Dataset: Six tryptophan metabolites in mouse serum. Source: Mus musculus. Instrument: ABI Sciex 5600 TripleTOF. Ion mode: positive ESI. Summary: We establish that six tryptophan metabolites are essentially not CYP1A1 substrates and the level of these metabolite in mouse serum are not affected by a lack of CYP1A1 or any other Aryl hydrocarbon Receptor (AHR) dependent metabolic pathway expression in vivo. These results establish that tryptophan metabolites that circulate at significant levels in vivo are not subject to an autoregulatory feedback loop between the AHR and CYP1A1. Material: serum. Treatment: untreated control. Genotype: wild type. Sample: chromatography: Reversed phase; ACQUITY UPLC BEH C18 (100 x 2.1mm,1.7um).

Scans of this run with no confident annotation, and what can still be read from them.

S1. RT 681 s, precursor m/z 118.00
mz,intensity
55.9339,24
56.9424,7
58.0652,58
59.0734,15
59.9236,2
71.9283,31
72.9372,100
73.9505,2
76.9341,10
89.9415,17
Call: Reads as inorganic or metal-containing ion.

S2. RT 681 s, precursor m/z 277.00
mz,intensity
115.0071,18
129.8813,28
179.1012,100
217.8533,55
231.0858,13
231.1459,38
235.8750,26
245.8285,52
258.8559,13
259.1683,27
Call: Reads as inorganic or metal-containing ion. A better scan would help confirm this.

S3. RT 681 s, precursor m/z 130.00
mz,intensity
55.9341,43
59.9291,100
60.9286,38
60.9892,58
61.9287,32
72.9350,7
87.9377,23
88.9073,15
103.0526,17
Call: Reads as inorganic or metal-containing ion.

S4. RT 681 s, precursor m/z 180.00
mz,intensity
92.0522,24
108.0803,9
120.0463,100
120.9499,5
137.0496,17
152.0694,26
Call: Reads as inorganic or metal-containing ion. A better scan would help confirm this.

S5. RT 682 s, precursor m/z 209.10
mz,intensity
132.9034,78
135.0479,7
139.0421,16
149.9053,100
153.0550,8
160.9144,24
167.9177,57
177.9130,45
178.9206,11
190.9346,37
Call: Reads as inorganic or metal-containing ion.

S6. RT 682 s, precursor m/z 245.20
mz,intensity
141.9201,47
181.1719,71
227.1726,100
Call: Reads as inorganic or metal-containing ion. A better scan would help confirm this.

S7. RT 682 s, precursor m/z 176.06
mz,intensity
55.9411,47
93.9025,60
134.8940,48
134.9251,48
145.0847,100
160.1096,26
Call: Reads as inorganic or metal-containing ion. A better scan would help confirm this.

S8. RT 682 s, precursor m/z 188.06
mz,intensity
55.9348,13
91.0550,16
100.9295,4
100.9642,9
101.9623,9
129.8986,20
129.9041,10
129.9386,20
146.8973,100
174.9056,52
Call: Reads as inorganic or metal-containing ion.

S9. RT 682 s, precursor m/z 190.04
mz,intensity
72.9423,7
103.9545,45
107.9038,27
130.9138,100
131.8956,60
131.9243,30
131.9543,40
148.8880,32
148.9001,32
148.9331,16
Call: Reads as inorganic or metal-containing ion. A better scan would help confirm this.

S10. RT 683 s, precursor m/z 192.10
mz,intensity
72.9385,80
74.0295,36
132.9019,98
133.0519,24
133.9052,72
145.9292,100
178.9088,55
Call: Reads as inorganic or metal-containing ion. A better scan would help confirm this.

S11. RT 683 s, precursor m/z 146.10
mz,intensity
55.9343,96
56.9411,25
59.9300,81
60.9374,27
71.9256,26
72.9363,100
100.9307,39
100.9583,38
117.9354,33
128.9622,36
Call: Reads as inorganic or metal-containing ion.

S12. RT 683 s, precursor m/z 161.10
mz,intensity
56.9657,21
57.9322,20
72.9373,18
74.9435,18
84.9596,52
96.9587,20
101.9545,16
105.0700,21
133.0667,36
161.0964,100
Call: Reads as inorganic or metal-containing ion. A better scan would help confirm this.

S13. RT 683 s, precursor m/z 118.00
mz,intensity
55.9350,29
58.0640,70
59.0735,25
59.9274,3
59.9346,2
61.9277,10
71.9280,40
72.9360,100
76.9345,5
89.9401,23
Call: Reads as inorganic or metal-containing ion.

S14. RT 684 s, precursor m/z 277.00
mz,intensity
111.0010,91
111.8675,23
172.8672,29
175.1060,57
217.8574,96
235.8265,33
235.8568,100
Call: Reads as inorganic or metal-containing ion. A better scan would help confirm this.

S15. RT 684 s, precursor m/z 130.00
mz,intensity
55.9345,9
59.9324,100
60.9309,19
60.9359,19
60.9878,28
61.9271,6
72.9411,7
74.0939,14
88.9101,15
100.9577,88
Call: Reads as inorganic or metal-containing ion.
